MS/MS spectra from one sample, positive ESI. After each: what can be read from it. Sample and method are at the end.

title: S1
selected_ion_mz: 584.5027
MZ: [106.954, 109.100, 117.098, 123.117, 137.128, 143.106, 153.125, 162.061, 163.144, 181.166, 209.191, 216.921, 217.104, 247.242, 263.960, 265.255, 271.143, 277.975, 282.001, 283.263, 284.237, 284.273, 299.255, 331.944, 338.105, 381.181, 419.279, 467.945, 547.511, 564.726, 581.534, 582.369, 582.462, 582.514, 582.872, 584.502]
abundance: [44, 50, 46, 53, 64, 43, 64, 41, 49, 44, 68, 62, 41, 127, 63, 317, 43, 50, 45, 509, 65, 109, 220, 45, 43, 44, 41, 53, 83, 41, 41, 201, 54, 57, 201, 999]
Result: Composition C36H67NNaO3+; not identified further. This ion alone may not settle the call. Retention 9.3 min.

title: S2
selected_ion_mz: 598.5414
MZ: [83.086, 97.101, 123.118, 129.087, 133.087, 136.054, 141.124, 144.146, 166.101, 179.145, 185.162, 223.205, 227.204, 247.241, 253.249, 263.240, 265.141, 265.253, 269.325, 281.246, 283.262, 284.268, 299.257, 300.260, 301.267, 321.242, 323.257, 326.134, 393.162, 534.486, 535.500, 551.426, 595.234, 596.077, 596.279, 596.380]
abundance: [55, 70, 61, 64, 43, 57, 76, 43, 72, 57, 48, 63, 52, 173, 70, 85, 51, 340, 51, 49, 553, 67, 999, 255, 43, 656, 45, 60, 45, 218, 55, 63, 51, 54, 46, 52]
assignment: ["C6H11+", "C7H13+", "C9H15+", null, null, null, null, null, null, null, null, "C15H27O+", null, "C18H31+", null, null, null, "C18H33O+", null, "C18H33O2+", "C18H35O2+", null, "C18H35O3+", null, null, "C20H33O3+", "C20H35O3+", null, null, "C34H64NO3+ (C2H8O2 lost)", null, null, null, null, null, null]
Result: Ion formula probably C36H72NO5+. Likely class: Glycerolipids. (p = 0.83). Retention 9.4 min.

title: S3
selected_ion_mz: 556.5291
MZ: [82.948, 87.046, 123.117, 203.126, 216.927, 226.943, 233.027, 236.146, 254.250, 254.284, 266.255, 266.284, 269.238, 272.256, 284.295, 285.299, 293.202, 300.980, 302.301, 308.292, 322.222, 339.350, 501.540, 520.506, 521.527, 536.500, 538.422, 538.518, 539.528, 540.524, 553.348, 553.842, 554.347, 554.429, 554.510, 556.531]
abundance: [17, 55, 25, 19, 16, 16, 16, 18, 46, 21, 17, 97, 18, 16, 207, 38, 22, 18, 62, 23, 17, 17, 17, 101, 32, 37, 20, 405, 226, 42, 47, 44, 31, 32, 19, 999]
assignment: [null, null, "C9H15+", "C10H19O4+", null, null, null, null, "C16H32NO+", "C17H36N+", null, "C18H36N+", null, null, "C18H38NO+", null, null, null, null, null, null, null, null, "C34H66NO2+ (2 H2O lost)", null, null, null, "C34H68NO3+ (H2O lost)", null, null, null, null, null, null, null, "C34H70NO4+ precursor"]
Result: Likely the lipid Cer 34:0;O3 (C34H69NO4, [M+H]+). (p = 0.82). Retention 9.3 min.

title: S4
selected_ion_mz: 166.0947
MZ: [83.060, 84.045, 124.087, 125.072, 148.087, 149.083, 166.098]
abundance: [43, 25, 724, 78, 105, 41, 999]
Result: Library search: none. Ranked ion formulas (unconfirmed): C6H13N3NaO+ 0.11. Low-mass fragments fit 83.060 C4H7N2+. Retention 9.2 min.

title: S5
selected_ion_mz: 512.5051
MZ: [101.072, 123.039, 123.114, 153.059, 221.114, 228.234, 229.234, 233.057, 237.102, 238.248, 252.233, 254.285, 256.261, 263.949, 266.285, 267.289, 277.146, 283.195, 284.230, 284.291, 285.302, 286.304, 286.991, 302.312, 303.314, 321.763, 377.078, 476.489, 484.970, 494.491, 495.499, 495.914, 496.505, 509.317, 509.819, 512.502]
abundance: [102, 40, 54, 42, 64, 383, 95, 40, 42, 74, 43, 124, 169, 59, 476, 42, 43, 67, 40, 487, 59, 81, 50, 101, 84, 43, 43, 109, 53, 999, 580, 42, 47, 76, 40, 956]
assignment: [null, null, null, null, null, "C14H30NO+", null, null, null, null, "C16H30NO+", "C17H36N+", null, null, "C18H36N+", null, null, null, null, null, null, null, null, null, null, null, null, null, null, "C32H64NO2+ (H2O lost)", null, null, null, null, null, "C32H66NO3+ precursor"]
Result: Ion C32H66NO3+, likely [M+H]+ of C32H65NO3; structure open. Likely class: Sphingolipids. This scan alone may not settle the call. (p = 0.84). Retention 9.4 min.

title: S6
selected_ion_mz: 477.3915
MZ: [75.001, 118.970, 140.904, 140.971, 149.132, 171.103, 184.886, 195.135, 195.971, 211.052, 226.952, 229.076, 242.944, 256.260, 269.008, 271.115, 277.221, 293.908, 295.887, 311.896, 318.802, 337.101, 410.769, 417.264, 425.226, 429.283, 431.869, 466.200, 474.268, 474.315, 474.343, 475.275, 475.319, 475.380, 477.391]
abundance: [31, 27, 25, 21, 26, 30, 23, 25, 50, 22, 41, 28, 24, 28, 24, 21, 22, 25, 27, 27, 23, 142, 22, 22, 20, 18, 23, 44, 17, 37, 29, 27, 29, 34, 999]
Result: Composition C28H54NaO4+; not identified further. This ion alone may not settle the call. Retention 9.0 min.

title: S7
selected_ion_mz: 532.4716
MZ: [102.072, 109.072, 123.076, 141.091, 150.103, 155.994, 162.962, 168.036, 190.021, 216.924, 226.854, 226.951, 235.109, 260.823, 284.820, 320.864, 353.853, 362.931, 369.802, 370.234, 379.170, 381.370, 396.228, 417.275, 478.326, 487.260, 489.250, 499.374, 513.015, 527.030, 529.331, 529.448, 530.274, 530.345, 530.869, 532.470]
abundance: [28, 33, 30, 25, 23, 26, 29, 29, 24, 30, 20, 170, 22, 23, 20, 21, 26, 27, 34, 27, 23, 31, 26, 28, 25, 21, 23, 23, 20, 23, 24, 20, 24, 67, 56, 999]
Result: Composition C32H63NNaO3+; not identified further. This ion alone may not settle the call. Retention 9.2 min.

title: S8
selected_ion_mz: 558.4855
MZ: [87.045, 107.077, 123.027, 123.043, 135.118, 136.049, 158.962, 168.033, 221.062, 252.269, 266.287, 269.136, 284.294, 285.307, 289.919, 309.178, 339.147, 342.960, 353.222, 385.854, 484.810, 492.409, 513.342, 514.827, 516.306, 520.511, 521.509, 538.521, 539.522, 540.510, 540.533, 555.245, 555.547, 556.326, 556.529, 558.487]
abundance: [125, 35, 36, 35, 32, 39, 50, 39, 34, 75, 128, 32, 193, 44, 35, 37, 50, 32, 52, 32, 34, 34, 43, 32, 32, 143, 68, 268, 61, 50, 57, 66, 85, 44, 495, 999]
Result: Composition C34H65NNaO3+; not identified further. This ion alone may not settle the call. Retention 9.3 min.

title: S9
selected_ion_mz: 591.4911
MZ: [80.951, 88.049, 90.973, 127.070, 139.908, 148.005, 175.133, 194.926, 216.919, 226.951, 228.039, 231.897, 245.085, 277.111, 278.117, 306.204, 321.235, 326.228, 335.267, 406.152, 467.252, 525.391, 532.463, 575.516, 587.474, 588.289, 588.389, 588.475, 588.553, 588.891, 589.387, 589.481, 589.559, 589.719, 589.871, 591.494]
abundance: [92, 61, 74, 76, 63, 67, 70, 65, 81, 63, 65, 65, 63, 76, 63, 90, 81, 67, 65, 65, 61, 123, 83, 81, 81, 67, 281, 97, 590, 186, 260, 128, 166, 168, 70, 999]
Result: Ion formula probably C35H68NaO5+. This ion alone may not settle the call. Some main peaks are unassigned, so the spectrum may be mixed. Retention 9.1 min.

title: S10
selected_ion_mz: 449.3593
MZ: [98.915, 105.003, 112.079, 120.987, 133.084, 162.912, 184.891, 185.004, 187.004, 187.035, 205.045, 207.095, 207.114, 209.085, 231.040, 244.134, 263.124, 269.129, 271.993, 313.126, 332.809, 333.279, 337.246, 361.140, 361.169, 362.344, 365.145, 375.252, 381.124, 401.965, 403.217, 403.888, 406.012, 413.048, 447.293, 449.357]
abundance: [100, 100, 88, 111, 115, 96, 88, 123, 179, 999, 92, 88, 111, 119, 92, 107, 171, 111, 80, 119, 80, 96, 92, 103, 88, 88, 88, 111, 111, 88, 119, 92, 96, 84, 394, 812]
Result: Ion formula probably C26H50NaO4+. This ion alone may not settle the call. Some main peaks are unassigned, so the spectrum may be mixed. Retention 9.1 min.

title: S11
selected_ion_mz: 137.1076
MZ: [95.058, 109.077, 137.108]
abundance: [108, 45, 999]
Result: Ion formula probably C8H13N2+. This scan alone may not settle the call. Retention 9.1 min.

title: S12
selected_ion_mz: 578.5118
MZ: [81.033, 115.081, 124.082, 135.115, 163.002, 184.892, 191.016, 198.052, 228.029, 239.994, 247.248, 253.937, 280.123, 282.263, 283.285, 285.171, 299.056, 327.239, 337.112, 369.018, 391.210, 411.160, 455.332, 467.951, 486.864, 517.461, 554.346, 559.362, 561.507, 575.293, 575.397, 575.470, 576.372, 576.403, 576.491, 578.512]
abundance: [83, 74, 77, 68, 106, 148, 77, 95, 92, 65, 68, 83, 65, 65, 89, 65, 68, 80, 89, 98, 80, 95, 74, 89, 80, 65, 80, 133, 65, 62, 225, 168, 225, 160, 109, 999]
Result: Composition C34H69NNaO4+; not identified further. This ion alone may not settle the call. Retention 9.2 min.

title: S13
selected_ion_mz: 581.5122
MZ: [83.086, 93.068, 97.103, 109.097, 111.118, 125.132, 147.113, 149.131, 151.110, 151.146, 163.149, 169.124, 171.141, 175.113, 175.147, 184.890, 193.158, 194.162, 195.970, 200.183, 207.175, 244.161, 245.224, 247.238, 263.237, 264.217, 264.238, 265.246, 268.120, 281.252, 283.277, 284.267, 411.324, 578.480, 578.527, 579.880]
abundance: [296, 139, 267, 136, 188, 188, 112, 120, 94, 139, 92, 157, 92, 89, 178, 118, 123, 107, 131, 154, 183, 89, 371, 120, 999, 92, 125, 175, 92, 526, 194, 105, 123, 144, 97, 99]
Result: Ion formula probably C36H69O5+. Retention 9.1 min.

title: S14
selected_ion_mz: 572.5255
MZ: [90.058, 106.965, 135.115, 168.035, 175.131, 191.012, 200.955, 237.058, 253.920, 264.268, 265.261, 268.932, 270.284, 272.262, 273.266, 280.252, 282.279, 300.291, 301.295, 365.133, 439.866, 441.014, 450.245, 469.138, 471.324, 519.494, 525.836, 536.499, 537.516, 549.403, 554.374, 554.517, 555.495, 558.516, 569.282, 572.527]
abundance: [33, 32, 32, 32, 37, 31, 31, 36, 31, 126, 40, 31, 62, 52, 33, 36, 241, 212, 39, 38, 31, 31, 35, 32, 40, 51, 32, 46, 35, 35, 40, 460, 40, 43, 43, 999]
assignment: [null, null, null, null, null, null, null, null, null, "C18H34N+", null, null, null, null, null, null, "C18H36NO+", "C18H38NO2+", null, null, null, null, null, null, null, null, null, null, null, null, null, "C34H68NO4+ (H2O lost)", "C34H67O5+ (NH3 lost)", null, null, "C34H70NO5+ precursor"]
Result: Likely the lipid Cer 34:0;O4 (C34H69NO5, [M+H]+). (p = 0.74). Retention 9.0 min.

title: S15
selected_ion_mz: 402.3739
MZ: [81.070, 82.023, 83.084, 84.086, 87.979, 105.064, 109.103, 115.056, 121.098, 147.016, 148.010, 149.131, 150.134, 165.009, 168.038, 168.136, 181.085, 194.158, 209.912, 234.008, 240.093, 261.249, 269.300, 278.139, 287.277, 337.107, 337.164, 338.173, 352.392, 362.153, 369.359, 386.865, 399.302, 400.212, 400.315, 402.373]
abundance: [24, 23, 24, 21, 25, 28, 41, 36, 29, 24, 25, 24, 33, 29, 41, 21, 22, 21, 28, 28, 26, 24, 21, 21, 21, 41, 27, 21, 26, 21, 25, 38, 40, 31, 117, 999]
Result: Ion formula probably C27H48NO+. This scan alone may not settle the call. Retention 9.2 min.

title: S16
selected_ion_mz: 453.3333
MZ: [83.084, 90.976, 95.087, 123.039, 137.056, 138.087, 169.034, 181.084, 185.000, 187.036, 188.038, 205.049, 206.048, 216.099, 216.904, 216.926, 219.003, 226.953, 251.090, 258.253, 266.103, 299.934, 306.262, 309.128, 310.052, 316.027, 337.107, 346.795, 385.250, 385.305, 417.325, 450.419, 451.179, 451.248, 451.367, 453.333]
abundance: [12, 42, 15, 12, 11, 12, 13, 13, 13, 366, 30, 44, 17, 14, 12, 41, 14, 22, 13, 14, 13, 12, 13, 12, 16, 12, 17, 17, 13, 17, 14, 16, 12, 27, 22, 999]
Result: Ion formula probably C30H45O3+. This scan alone may not settle the call. Retention 9.1 min.

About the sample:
Source: Homo sapiens
Mass spectrometer: impact
Material: feces
Method: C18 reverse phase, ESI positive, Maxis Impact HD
Extract: ethanol-water (9:1)
Clinical group: healthy
Time: day 24
Data set: Malawi Legume Study
Tags: Stool, metabolomics
